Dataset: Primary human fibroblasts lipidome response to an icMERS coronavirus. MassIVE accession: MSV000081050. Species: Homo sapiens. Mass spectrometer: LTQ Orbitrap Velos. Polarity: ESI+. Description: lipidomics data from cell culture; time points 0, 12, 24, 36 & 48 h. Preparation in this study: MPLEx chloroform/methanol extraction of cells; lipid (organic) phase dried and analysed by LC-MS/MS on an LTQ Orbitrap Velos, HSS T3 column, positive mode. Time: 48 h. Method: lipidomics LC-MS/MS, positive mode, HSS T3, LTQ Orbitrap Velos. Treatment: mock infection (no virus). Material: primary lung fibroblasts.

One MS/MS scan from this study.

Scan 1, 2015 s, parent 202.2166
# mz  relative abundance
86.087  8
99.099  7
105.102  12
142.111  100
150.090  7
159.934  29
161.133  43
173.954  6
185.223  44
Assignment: Ion formula probably C12H28NO+. Some main peaks are unassigned, so the spectrum may be mixed.
